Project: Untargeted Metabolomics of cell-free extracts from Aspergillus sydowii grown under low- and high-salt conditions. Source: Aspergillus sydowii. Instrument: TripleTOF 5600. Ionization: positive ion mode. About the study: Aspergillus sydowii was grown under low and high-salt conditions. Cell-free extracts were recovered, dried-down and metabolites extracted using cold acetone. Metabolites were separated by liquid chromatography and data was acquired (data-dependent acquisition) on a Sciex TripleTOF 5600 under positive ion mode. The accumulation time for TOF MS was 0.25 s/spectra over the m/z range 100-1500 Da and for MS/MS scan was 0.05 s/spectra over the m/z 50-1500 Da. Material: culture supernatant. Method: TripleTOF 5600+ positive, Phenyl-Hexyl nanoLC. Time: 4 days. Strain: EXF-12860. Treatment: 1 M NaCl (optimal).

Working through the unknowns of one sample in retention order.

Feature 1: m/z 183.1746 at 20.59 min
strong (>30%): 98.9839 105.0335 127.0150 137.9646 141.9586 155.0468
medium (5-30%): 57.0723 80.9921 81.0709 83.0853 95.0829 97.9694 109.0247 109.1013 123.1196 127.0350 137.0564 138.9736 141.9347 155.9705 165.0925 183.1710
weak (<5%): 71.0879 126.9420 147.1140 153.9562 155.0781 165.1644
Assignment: Ion formula probably C12H23O+. This spectrum alone may not be enough to confirm it.

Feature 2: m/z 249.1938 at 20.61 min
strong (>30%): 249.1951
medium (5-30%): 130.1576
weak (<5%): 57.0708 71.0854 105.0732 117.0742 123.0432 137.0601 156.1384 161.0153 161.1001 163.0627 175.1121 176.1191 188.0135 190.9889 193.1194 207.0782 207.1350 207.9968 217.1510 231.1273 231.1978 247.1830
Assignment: Low-mass fragments fit 130.1576 C8H20N+, 71.0854 C5H11+, 57.0708 C4H9+. Formula candidates: C15H25N2O+ (score 0.08, explains 34%). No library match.

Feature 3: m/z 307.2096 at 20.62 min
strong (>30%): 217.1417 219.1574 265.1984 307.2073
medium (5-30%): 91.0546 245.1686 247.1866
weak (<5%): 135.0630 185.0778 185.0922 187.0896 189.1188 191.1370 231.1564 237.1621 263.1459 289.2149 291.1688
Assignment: Precursor loses C2H2O to 265.1984. Low-mass fragments fit 91.0546 C7H7+. No formula scored well. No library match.

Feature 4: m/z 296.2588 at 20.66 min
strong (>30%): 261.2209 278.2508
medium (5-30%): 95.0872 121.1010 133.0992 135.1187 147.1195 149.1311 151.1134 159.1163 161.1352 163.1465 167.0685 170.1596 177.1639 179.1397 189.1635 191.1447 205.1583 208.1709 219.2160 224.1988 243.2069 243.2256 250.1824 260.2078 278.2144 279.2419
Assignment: Precursor loses H2O to 278.2508, H2O + NH3 to 261.2209. Formula candidates: C18H34NO2+ (score 0.92, explains 41%). If right, neutral C18H33NO2, [M+H]+. If C18H34NO2+: fragments: 278.2508 C18H32NO+, 261.2209 C18H29O+, 208.1709 C13H22NO+, 177.1639 C13H21+, 159.1163 C12H15+, 151.1134 C10H15O+, 149.1311 C11H17+, 135.1187 C10H15+, 121.1010 C9H13+, 95.0872 C7H11+. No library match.

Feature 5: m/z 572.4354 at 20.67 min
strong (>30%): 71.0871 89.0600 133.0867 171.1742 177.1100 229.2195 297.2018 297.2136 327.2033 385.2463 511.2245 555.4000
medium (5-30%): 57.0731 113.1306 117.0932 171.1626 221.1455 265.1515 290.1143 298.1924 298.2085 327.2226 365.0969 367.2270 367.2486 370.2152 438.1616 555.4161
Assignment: Low-mass fragments fit 89.0600 C4H9O2+, 71.0871 C5H11+. Commonly read as 89.0600 (polyethylene glycol unit), though other structures fit. No formula scored well. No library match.

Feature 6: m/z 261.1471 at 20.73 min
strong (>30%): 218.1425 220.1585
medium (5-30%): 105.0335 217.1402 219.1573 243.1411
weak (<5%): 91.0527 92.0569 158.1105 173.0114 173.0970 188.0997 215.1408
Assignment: Ion formula probably C11H21N2O5+. This spectrum alone may not be enough to confirm it. Much of the strong signal is not assigned to this ion.

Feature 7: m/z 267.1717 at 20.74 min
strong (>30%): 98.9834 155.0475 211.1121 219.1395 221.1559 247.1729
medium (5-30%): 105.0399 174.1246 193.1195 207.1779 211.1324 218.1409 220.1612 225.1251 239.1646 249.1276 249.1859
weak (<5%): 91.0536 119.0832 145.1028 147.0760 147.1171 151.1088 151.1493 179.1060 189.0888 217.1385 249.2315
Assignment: The ion is C12H28O4P+. Much of the strong signal is not assigned to this ion.

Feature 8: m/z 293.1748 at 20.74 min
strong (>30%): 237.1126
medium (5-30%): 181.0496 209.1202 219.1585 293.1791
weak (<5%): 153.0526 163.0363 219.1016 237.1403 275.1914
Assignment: Ion C17H25O4+, likely [M+H]+ of C17H24O4; structure open. This scan alone may not settle the call.
Assigned peaks: 181.0496: C9H9O4+; 219.1016: C13H15O3+ (C4H10O lost); 237.1126: C13H17O4+ (C4H8 lost)

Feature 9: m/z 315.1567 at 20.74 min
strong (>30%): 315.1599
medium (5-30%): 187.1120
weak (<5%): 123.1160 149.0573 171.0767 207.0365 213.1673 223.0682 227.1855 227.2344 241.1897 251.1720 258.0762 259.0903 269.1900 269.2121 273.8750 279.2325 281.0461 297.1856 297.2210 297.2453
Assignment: Ion C17H24NaO4+, likely [M+Na]+ of C17H24O4; structure open. Another ion of the same compound would help confirm this.
Assigned peaks: 149.0573: C7H10NaO2+; 171.0767: C10H12NaO+; 187.1120: C13H15O+; 315.1599: C17H24NaO4+ (precursor)

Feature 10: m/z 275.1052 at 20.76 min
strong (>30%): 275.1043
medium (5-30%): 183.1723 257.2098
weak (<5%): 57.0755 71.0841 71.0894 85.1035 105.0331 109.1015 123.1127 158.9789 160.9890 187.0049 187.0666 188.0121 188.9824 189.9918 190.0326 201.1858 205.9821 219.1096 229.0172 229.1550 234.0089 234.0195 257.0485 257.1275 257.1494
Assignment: Ion formula probably C17H16NaO2+. Another ion of the same compound would help confirm this.

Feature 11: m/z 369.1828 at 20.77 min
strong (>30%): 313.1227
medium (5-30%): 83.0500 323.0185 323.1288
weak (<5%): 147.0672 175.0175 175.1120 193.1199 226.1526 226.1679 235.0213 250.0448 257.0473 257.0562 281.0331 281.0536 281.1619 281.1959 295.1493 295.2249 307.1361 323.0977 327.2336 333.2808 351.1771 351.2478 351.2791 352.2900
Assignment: Ion formula probably C21H25N2O4+. This scan alone may not settle the call.

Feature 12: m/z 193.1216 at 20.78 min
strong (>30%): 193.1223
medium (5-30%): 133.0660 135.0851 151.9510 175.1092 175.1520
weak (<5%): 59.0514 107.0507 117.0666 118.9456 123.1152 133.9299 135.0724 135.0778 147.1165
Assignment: Ion formula probably C12H17O2+.

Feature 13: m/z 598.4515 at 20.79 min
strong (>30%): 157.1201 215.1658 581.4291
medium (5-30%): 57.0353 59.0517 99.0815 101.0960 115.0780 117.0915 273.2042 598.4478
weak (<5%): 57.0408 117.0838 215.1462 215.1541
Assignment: Ion C30H64NO10+, likely [M+NH4]+ of C30H60O10; structure open.
Chance of each structure for C30H60O10 [M+NH4]+: 0.08 C=CCOCC(C)OCC(C)OCC(C)OCC(C)OCC(C)OCC(C)OCC(C)OCC(C)OCC(C)O (in silico); 0.08 C=CCOC(C)COC(C)COC(C)COC(C)COC(C)COC(C)COC(C)COC(C)COC(C)CO (in silico); 0.84 something else
Assigned peaks: 99.0815: C6H11O+; 101.0960: C6H13O+; 117.0915: C6H13O2+; 215.1658: C12H23O3+; 273.2042: C15H29O4+; 581.4291: C30H61O10+ (NH3 lost); 598.4478: C30H64NO10+ (precursor)

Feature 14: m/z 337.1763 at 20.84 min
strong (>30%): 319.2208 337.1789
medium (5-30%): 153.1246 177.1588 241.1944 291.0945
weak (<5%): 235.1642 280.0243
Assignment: The ion is C20H26NaO3+. Another ion of the same compound would help confirm this.

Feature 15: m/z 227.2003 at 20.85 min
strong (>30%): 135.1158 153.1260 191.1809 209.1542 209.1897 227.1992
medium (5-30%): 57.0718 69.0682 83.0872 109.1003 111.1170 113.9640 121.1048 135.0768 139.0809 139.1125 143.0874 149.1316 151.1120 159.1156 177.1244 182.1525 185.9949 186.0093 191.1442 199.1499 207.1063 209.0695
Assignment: Ion C14H27O2+, likely [M+H]+ of C14H26O2; structure open.

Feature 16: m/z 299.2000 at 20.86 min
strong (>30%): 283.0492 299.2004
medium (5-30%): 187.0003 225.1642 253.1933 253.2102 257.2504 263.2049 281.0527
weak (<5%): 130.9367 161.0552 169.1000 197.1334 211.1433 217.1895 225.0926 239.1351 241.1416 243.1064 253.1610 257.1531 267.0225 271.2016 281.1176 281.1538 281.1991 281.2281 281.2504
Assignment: Ion formula probably C20H27O2+. Another ion of the same compound would help confirm this.

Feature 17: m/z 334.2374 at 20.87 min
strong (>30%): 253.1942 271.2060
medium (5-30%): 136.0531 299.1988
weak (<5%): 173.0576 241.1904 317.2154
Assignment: Ion C20H32NO3+, likely [M+NH4]+ of C20H28O3; structure open.
Assigned peaks: 253.1942: C19H25+ (CH7NO3 lost); 271.2060: C19H27O+ (CH5NO2 lost); 299.1988: C20H27O2+ (H2O + NH3 lost)

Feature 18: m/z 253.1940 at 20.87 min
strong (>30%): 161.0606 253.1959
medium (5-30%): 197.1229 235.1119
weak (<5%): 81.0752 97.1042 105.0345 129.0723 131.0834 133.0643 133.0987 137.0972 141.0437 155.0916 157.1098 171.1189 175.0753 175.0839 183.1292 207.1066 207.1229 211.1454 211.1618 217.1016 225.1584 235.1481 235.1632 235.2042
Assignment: Ion formula probably C19H25+. Another ion of the same compound would help confirm this.

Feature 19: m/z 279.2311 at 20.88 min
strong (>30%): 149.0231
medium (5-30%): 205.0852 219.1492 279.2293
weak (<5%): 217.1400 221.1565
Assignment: Ion formula probably C18H31O2+. This scan alone may not settle the call. Much of the strong signal is not assigned to this ion.
